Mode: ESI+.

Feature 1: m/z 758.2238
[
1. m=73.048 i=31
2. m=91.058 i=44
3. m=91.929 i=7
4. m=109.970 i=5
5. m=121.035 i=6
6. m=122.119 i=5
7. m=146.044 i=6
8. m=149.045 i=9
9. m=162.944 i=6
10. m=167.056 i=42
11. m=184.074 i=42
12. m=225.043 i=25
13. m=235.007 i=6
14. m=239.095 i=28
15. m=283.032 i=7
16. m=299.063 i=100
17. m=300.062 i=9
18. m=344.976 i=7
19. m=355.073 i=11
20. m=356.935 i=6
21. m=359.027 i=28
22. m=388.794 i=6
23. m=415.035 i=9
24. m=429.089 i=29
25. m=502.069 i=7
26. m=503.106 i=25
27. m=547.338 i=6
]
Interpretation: Likely siloxane background ion. Estimated probability 0.95. Observed at 1.1 min.

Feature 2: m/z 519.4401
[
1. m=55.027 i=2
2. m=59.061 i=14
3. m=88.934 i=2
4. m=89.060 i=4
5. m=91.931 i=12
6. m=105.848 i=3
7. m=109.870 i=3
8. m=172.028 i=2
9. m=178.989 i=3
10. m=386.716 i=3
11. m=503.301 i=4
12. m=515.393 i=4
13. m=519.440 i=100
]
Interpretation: Composition C31H60NaO4+; not identified further. Another ion of the same compound would help confirm this. Observed at 1.2 min.

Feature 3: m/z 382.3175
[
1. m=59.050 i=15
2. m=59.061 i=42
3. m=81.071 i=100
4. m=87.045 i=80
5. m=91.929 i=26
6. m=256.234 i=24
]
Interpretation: Low-mass fragments fit 87.045 C4H7O2+, 81.071 C6H9+, 59.061 C2H7N2+, 59.050 C3H7O+. Observed at 1.2 min.

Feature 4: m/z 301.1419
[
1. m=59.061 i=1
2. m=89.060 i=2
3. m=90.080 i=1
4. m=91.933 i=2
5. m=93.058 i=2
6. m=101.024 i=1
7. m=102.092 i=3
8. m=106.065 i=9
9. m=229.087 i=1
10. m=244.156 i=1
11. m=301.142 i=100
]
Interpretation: Low-mass fragments fit 106.065 C7H8N+, 101.024 C4H5O3+, 89.060 C4H9O2+, 59.061 C2H7N2+. Possible markers: 89.060 (polyethylene glycol unit). Observed at 1.4 min.

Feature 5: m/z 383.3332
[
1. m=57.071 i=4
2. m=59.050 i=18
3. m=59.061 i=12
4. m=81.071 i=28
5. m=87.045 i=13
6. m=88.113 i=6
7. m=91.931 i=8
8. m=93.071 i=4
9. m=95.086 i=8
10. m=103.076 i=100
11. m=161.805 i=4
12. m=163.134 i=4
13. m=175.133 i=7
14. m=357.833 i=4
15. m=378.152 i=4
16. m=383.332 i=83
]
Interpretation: Ion formula probably C27H43O+. The call may need more than this one scan. Observed at 1.5 min.

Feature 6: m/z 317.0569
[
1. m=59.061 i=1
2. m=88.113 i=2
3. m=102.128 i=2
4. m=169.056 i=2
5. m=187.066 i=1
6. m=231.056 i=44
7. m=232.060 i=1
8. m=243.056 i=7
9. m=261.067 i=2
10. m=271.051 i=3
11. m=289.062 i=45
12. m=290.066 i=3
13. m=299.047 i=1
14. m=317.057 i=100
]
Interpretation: Formula candidates: C13H14N2NaO4S+ (score 0.25, explains 88%). Mass differences fit C2H2O3 to 243.056. Observed at 1.5 min.

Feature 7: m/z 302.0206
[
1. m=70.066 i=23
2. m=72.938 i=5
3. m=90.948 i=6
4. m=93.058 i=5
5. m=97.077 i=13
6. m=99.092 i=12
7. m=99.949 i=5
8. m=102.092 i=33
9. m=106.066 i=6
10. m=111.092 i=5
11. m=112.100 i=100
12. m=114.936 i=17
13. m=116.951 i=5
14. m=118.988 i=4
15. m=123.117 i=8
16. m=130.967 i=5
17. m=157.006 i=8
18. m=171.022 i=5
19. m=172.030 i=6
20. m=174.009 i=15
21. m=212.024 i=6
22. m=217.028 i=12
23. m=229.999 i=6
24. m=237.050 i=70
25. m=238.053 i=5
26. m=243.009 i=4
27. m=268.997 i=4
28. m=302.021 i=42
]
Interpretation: Low-mass fragments fit 99.092 C5H11N2+, 97.077 C5H9N2+, 70.066 C4H8N+. Possible markers: 70.066 (proline immonium). Observed at 1.5 min.

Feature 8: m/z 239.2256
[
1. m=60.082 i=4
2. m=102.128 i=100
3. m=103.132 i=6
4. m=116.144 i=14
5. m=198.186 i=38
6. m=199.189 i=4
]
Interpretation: Low-mass fragments fit 102.128 C6H16N+. Observed at 1.5 min.

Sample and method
Organism: Homo sapiens
MS platform: Q-Exactive
Preparation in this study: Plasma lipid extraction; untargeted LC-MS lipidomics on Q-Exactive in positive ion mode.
Material: plasma
Method: positive mode LC-MS, Q-Exactive
Clinical group: normal control
Study: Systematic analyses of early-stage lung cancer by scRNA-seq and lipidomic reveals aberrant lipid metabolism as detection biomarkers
